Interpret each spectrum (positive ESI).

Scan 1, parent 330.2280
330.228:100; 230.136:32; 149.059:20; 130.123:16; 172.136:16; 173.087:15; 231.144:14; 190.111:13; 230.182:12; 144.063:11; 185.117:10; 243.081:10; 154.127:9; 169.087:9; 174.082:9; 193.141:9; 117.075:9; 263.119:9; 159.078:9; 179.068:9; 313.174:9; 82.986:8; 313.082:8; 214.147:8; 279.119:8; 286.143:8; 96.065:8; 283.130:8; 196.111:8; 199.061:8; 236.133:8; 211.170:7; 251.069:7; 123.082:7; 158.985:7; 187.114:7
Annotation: Ion formula probably C17H32NO5+. A better scan would help confirm this. Eluted at 146 s.

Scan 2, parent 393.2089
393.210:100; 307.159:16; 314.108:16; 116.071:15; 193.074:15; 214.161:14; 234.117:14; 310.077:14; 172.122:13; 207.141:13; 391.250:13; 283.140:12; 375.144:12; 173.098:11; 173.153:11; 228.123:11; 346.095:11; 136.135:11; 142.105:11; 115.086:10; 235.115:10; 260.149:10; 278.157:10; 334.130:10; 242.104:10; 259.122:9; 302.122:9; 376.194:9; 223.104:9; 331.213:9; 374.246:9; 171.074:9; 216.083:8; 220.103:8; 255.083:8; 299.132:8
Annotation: Ion formula probably C16H34NaO9+. Another ion of the same compound would help confirm this. Much of the strong signal is not assigned to this ion. Eluted at 149 s.

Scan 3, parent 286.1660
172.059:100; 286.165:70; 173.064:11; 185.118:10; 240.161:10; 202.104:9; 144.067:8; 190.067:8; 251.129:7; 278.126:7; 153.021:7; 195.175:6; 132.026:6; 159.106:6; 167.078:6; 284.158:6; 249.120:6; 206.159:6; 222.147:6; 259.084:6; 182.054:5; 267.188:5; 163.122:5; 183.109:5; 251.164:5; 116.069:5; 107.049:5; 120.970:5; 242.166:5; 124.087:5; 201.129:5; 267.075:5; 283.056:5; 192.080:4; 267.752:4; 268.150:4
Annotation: Likely formula C14H23NO5 ([M+H]+, ion C14H24NO5+). Likely class: Carboxylic acids and derivatives. A better scan would help confirm this. Eluted at 150 s.

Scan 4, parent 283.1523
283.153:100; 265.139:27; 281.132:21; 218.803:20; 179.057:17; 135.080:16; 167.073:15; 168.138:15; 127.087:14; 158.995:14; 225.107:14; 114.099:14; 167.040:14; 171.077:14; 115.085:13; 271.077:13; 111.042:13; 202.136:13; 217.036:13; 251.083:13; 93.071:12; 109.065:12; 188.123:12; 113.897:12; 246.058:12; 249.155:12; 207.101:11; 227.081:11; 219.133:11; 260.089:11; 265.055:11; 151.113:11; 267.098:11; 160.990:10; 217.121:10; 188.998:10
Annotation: Ion formula probably C15H23O5+. A better scan would help confirm this. Much of the strong signal is not assigned to this ion. Eluted at 152 s.

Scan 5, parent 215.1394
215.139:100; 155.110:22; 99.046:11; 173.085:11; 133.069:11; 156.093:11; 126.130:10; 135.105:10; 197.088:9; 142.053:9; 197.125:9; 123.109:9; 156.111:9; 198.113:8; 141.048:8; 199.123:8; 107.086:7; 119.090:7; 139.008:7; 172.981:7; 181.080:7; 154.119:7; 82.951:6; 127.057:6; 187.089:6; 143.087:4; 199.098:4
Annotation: The ion is C10H19N2O3+. A better scan would help confirm this. Eluted at 152 s.

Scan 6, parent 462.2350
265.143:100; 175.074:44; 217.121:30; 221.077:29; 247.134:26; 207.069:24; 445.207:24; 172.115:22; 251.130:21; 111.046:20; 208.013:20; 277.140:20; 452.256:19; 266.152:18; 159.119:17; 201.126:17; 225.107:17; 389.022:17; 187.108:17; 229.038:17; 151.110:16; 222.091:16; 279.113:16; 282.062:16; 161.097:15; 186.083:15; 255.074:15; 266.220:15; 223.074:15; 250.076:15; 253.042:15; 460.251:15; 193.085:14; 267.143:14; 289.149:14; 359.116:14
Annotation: Ion formula probably C21H36NO10+. A better scan would help confirm this. Eluted at 153 s.

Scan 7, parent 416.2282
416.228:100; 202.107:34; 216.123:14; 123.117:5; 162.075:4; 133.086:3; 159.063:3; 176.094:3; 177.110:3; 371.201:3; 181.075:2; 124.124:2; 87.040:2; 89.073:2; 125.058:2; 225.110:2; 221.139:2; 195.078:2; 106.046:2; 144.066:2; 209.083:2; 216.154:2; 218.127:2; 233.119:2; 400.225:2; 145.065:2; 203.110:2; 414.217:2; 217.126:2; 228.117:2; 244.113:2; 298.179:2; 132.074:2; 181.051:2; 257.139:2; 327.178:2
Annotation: Likely formula C20H33NO8 ([M+H]+, ion C20H34NO8+). A better scan would help confirm this. Eluted at 155 s.
Possible structures for C20H33NO8 [M+H]+ (probability): COC(=O)CCC(=O)OCCN1C(C)(C)CC(OC(=O)CCC(=O)O)CC1(C)C (in silico) (16%); other (84%)

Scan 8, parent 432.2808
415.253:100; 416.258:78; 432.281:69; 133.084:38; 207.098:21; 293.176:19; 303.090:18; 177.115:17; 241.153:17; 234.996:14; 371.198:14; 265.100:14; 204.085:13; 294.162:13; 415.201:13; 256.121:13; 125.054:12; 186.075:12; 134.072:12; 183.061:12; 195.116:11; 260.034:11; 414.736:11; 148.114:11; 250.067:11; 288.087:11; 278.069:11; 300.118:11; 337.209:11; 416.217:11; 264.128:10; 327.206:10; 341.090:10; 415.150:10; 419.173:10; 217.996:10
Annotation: The ion is C18H42NO10+. A better scan would help confirm this. Eluted at 155 s.

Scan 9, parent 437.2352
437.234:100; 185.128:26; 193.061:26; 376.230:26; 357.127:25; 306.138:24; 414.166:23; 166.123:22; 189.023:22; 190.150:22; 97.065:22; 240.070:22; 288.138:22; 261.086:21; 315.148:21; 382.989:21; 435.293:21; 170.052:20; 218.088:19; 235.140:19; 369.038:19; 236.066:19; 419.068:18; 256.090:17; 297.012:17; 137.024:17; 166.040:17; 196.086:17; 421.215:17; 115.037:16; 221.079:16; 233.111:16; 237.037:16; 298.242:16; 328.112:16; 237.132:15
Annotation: Ion formula probably C18H38NaO10+. Another ion of the same compound would help confirm this. Eluted at 157 s.

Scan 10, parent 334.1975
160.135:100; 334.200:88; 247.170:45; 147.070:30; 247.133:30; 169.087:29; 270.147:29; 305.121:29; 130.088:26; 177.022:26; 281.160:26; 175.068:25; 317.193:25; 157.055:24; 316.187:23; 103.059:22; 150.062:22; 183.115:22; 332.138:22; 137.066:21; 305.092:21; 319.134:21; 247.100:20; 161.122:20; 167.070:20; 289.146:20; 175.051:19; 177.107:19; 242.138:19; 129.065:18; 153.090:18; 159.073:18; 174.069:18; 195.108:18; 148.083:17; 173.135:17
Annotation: Likely formula C14H27N3O6 ([M+H]+, ion C14H28N3O6+). Likely class: Polypeptides. A better scan would help confirm this. Eluted at 158 s.
Possible structures for C14H27N3O6 [M+H]+ (probability): CCOC(=O)C(CC(C)C)NC(=O)C(CO)NC(=O)C(N)CO (in silico) (11%); other (89%)

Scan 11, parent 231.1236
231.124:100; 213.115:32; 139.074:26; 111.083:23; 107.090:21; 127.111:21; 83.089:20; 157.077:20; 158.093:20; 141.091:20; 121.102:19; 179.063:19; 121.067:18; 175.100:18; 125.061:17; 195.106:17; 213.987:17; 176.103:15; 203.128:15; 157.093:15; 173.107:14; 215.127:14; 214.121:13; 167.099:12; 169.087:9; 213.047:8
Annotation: Ion formula probably C11H19O5+. A better scan would help confirm this. Eluted at 158 s.

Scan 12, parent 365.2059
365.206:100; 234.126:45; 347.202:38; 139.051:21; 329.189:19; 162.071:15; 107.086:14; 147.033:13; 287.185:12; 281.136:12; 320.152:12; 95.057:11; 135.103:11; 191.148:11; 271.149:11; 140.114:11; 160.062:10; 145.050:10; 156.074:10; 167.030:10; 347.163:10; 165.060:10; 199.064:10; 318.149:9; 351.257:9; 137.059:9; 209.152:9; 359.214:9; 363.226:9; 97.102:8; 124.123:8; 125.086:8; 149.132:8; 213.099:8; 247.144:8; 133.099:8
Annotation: By mass alone: 107.086 C8H11+, 97.102 C7H13+. Eluted at 158 s.

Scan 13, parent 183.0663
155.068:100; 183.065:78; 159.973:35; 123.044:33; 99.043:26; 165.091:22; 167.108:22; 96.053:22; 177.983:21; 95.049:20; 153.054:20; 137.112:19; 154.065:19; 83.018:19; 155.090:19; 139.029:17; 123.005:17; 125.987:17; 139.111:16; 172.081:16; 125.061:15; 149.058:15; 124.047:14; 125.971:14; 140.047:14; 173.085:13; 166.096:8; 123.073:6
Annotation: Fragments: 123.044 C7H7O2+, 99.043 C5H7O2+, 95.049 C6H7O+. Likely formula C9H10O4 ([M+H]+, ion C9H11O4+). Eluted at 159 s.

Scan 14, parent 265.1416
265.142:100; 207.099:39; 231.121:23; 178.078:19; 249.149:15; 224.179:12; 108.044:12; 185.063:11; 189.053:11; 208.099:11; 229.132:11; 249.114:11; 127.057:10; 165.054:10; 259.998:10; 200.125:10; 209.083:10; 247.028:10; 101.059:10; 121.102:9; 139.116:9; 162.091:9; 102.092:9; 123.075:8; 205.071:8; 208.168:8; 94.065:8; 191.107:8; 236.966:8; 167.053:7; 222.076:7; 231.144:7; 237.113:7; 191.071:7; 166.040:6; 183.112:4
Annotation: Ion formula probably C15H21O4+. A better scan would help confirm this. Eluted at 160 s.

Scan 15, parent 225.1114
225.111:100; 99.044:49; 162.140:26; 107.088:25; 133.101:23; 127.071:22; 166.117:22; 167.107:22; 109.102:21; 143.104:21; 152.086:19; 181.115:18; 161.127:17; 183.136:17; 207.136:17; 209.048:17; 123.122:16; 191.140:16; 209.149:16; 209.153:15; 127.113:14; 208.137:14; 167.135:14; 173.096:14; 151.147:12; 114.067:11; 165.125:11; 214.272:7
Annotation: Ion formula probably C12H17O4+. The call may need more than this one scan. Much of the strong signal is not assigned to this ion. Eluted at 161 s.

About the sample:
Sample origin: Homo sapiens
Mass spectrometer: maXis
Study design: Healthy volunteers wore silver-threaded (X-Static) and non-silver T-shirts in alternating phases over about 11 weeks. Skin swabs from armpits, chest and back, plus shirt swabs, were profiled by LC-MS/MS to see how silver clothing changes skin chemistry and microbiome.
Material: skin swab, upper back
Time: Week 9
Clinical group: healthy
Method: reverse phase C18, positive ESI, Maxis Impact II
Dataset: Lululemon clothes study
